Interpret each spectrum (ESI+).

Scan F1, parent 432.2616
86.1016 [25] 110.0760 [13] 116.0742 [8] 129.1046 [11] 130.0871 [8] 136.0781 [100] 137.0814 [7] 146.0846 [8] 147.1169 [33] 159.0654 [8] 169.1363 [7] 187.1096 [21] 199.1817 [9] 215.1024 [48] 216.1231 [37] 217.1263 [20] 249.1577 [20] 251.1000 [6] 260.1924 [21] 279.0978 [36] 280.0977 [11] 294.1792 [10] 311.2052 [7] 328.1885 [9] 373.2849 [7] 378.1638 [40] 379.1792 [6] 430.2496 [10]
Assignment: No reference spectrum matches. Formula: undetermined. By mass alone: 147.1169 C11H15+, 130.0871 C6H12NO2+. tR 3.7 min.

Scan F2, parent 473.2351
110.0755 [14] 114.1066 [38] 120.0847 [45] 130.0532 [16] [C8H6N2+•] 131.1336 [28] 153.0602 [10] 166.0896 [9] 167.0840 [10] 175.1202 [12] [C6H15N4O2+] 177.0551 [12] [C10H9O3+] 180.1047 [13] 183.1519 [12] 187.1452 [29] [C9H19N2O2+] 206.0880 [12] 206.1178 [13] [C12H16NO2+] 215.1378 [11] [C10H19N2O3+] 219.0656 [12] 220.1349 [11] [C13H18NO2+] 223.0784 [15] 255.1024 [78] [C16H15O3+] 263.1363 [10] [C9H19N4O5+] 297.1110 [100] 298.1141 [24] 315.1230 [49] [C18H19O5+] 316.1306 [10] [C16H18N3O4+] 414.1862 [17] 456.2198 [11] 473.2368 [56] [C24H33N4O6+ (precursor)]
Assignment: Ion formula probably C24H33N4O6+. The call may need more than this one scan. tR 3.8 min.

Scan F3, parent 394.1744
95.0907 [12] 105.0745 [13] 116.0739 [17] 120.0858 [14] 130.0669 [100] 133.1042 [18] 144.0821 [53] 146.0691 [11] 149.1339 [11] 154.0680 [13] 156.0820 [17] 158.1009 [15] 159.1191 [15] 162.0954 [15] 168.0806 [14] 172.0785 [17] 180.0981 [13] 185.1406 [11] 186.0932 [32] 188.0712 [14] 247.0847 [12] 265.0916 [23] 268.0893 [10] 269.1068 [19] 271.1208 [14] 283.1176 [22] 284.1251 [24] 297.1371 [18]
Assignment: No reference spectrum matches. Formula: undetermined. By mass alone: 156.0820 C11H10N+, 149.1339 C11H17+, 144.0821 C10H10N+. tR 3.9 min.

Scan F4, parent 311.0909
114.1311 [7] 123.0452 [7] [C7H7O2+] 124.0822 [8] 126.1346 [7] 144.0481 [7] 144.0765 [7] 148.1146 [11] 152.0712 [8] 163.1264 [7] 166.0879 [9] 171.1234 [11] 182.0619 [14] 189.0401 [14] 191.0840 [16] 195.0769 [7] 207.0799 [10] [C15H11O+] 215.0698 [9] [C13H11O3+] 220.0883 [15] [C16H12O+•] 221.0971 [9] [C16H13O+] 227.0491 [10] 228.0484 [11] 238.1039 [10] 245.0676 [15] 247.0751 [100] [C17H11O2+] 248.0779 [8] 263.0766 [8] 265.0852 [9] [C17H13O3+] 288.1311 [8]
Assignment: C18H15O5+; most likely C18H14O5 as [M+H]+. No structure assigned. A better scan would help confirm this. tR 3.9 min.

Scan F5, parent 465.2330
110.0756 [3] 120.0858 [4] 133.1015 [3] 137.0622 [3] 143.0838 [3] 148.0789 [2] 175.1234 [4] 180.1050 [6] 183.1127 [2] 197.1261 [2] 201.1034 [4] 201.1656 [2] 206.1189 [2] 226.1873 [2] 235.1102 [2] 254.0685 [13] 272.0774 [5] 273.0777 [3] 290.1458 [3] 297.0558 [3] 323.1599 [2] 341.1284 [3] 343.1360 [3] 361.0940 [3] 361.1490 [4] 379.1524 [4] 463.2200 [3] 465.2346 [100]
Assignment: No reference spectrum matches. Formula: undetermined. By mass alone: 133.1015 C10H13+. tR 3.9 min.

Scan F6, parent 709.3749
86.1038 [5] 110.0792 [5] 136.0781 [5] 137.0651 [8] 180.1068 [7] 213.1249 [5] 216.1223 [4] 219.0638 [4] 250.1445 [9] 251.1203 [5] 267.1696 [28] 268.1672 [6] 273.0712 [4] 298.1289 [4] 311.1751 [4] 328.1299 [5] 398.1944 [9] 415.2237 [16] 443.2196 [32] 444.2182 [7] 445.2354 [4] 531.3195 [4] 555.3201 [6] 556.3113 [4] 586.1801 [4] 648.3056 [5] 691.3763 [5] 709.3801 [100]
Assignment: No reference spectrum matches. Formula: undetermined. tR 3.9 min.

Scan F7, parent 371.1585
97.0862 [3] 107.0516 [4] 119.0927 [4] 124.0441 [5] 127.0864 [3] [C6H11N2O+] 129.0759 [3] 135.0796 [4] [C9H11O+] 170.0481 [5] [C10H6N2O+•] 173.1371 [3] 180.1045 [4] 188.0688 [3] 189.1274 [4] [C13H17O+] 192.1124 [3] 203.0419 [4] 211.0523 [4] 232.1038 [4] 237.0417 [3] 241.0981 [39] [C14H13N2O2+] 242.1025 [6] 243.0947 [5] 251.1243 [3] 269.0991 [8] 297.0851 [16] [C16H13N2O4+] 301.1198 [7] [C16H17N2O4+] 323.1370 [8] [C19H19N2O3+] 331.9496 [3] 353.1432 [13] 371.1585 [100] [C20H23N2O5+ (precursor)]
Assignment: Ion formula probably C20H23N2O5+. A better scan would help confirm this. tR 3.9 min.

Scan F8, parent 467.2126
92.0596 [5] 110.0744 [32] 120.0829 [7] 129.1019 [6] [C6H13N2O+] 136.0797 [5] 137.0625 [10] 156.0806 [17] [C11H10N+] 169.1004 [5] [C13H13+] 180.1020 [10] [C10H14NO2+] 185.1306 [9] 206.1154 [8] [C10H17NNaO2+] 218.0490 [6] 225.0507 [5] [C9H9N2O5+] 231.0629 [6] 240.0788 [5] 252.1849 [5] 254.0668 [5] [C11H12NO6+] 258.1176 [5] 267.1156 [5] [C21H15+] 272.1541 [6] 288.1058 [5] 325.0826 [6] [C15H14N2NaO5+] 353.0984 [6] [C18H18NaO6+] 361.1282 [8] 372.1774 [6] [C19H27NNaO5+] 452.1782 [5] 465.2315 [38] 467.2125 [100] [C24H32N2NaO6+ (precursor)]
Assignment: Ion formula C24H32N2NaO6+; adduct and structure open. Likely class: Phenols. This ion alone may not settle the call. tR 3.9 min.

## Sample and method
Organism: Mus musculus
Instrument: maXis 4G
Time: time point 2
Material: feces
Extract: methanol-water (7:3)
Treatment: phenylalanocholic, leucocholic and tyrosocholic acid gavage
Data set: Bile acids gavage experiment
Keywords: bile acids, mice
